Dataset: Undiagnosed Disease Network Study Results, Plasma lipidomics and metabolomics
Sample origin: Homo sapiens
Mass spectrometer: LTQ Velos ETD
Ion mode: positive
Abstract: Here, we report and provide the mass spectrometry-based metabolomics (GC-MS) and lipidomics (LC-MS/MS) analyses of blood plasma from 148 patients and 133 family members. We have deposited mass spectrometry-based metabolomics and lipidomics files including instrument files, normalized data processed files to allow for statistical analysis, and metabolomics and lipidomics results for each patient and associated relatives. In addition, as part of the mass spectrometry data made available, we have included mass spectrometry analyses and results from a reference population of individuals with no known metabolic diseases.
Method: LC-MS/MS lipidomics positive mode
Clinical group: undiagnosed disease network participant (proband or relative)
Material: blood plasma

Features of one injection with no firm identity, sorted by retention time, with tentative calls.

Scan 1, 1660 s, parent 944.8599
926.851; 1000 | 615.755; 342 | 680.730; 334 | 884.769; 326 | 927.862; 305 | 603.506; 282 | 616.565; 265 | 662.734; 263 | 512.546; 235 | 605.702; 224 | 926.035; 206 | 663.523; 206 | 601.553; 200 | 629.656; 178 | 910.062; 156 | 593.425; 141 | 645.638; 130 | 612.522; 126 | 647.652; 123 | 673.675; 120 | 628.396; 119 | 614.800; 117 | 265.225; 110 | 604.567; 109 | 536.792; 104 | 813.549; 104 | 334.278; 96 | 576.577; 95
Ion formula C60H114NO6+; adduct and structure open.

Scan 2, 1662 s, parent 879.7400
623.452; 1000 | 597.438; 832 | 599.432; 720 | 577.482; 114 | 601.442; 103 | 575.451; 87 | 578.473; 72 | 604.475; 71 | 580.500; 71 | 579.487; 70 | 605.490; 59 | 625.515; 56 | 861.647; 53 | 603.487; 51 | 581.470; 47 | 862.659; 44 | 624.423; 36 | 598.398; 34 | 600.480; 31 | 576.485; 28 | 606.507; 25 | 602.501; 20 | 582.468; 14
Ion formula C55H100NaO6+; adduct and structure open. A better scan would help confirm this.

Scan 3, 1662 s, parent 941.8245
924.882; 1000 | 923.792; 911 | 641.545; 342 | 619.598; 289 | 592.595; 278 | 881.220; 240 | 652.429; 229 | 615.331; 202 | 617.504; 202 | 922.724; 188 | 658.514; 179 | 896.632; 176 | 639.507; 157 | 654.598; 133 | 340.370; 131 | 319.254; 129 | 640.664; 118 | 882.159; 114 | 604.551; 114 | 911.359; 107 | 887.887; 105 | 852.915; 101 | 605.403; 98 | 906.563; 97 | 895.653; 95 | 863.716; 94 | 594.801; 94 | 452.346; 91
Ion formula C59H109N2O6+; adduct and structure open. Another ion of the same compound would help confirm this.

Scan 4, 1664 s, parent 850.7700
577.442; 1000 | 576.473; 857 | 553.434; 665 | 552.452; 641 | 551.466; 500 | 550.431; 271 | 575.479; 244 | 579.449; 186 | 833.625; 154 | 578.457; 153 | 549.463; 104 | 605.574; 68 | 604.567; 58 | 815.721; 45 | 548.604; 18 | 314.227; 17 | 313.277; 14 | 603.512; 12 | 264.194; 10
Ion formula probably C53H102NO6+. What was isolated is the M+2 isotope of that ion.

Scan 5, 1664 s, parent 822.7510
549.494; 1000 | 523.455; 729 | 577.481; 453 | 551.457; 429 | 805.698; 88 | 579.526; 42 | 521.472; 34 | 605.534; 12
Ion formula probably C51H100NO6+.

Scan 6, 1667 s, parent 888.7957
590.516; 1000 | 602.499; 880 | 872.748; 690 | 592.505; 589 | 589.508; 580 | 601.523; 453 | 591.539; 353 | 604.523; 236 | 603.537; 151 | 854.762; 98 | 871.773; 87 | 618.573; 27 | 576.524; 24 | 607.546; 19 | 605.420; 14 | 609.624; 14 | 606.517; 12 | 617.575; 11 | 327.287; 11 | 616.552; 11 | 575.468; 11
Ion formula C56H106NO6+; adduct and structure open.

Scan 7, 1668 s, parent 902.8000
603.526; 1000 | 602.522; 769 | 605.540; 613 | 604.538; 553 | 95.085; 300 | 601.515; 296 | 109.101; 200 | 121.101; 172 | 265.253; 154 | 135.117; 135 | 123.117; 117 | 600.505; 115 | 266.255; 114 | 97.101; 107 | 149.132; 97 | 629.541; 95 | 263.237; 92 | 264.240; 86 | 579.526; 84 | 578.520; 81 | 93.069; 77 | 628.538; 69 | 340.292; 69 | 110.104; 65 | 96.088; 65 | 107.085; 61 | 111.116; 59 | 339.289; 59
By mass alone: 149.132 C11H17+, 135.117 C10H15+, 123.117 C9H15+, 121.101 C9H13+, 111.116 C8H15+, 109.101 C8H13+, 107.085 C8H11+, 97.101 C7H13+, 95.085 C7H11+, 93.069 C7H9+. No formula scored well. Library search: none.

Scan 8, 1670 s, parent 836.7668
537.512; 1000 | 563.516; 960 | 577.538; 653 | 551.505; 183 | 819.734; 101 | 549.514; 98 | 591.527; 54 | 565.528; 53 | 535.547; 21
Ion formula C52H102NO6+; adduct and structure open. A better scan would help confirm this.

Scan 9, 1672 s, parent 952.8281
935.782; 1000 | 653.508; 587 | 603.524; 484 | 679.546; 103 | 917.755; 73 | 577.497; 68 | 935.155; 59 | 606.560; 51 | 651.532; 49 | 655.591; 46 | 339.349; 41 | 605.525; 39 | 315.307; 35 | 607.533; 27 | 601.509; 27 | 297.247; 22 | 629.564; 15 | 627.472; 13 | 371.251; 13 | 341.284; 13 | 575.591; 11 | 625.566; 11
Ion formula C61H110NO6+; adduct and structure open. A better scan would help confirm this. Some main peaks are unassigned, so the spectrum may be mixed.

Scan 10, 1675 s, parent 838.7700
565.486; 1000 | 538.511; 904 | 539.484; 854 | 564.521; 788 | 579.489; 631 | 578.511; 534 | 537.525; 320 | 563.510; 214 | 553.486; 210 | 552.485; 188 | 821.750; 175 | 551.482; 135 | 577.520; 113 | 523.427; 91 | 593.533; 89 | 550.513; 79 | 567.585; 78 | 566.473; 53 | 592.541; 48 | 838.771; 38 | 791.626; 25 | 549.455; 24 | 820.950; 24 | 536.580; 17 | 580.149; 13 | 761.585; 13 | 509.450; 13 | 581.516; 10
Ion formula probably C52H102NO6+. What was isolated is the M+2 isotope of that ion.

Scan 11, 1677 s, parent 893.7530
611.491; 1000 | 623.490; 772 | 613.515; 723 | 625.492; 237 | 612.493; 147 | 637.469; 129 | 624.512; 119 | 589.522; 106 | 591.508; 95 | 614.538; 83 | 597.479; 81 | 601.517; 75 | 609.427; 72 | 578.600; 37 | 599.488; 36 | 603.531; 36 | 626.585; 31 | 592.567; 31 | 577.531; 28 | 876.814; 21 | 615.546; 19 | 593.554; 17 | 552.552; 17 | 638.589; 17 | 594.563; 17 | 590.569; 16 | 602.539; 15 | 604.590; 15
Ion formula C56H102NaO6+; adduct and structure open. A better scan would help confirm this.

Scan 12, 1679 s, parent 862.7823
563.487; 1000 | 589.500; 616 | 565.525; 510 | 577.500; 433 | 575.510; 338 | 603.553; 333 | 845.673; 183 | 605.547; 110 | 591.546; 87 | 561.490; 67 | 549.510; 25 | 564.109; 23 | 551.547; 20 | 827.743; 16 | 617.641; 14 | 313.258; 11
Ion formula C54H104NO6+; adduct and structure open.

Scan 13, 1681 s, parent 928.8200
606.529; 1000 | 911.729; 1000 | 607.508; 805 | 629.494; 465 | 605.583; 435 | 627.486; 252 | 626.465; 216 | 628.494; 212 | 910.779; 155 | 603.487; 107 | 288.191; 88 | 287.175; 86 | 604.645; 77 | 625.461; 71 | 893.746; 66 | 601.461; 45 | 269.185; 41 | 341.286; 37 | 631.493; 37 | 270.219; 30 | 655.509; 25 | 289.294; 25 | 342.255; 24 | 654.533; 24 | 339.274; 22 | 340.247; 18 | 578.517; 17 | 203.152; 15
Ion formula C59H108NO6+; adduct and structure open. What was isolated is the M+2 isotope of that ion.

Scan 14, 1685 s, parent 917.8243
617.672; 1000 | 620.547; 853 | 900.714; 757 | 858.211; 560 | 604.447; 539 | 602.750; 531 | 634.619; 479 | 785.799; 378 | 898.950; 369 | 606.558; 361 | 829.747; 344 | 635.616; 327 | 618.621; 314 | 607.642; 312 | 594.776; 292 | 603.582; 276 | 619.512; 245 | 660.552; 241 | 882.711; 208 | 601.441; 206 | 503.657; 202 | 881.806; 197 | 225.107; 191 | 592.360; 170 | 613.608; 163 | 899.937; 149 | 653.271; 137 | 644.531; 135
Ion formula probably C57H109N2O6+. Another ion of the same compound would help confirm this.

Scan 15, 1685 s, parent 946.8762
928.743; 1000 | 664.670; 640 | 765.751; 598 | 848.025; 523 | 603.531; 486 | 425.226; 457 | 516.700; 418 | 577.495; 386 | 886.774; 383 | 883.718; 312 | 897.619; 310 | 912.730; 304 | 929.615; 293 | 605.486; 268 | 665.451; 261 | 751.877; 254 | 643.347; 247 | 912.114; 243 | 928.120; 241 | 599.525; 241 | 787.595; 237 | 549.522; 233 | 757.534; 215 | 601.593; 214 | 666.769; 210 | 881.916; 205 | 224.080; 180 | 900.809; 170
Ion formula C60H116NO6+; adduct and structure open.

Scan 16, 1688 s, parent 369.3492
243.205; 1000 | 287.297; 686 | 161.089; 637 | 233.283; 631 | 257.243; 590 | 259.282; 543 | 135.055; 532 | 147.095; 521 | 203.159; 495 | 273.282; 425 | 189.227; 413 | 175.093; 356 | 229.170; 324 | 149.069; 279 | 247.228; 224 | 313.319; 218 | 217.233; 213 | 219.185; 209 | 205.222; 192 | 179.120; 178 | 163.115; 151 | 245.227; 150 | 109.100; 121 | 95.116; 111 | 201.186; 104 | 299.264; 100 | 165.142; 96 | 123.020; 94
Ion formula C27H45+; adduct and structure open. A better scan would help confirm this. Some main peaks are unassigned, so the spectrum may be mixed.

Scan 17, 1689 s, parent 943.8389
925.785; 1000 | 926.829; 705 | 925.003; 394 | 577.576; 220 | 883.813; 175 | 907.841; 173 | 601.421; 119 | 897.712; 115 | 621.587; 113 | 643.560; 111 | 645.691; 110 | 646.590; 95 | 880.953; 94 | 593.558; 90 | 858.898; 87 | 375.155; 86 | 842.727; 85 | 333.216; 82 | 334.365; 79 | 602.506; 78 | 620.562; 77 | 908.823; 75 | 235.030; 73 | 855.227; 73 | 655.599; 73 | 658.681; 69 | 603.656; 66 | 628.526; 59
Ion formula probably C59H111N2O6+. Another ion of the same compound would help confirm this.

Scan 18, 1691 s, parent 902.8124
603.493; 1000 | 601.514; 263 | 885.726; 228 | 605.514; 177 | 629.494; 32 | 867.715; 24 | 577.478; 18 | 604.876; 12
Ion formula probably C57H108NO6+. A better scan would help confirm this.

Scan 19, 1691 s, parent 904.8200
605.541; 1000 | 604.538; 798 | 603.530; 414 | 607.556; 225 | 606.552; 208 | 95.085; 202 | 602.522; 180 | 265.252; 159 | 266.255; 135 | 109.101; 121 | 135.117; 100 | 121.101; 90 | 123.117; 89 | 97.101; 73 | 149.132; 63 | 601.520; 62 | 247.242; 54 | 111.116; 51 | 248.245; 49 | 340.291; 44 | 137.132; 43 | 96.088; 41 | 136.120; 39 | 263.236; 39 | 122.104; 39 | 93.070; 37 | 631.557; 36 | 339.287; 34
Ion formula C57H108NO6+; adduct and structure open. What was isolated is the M+2 isotope of that ion.
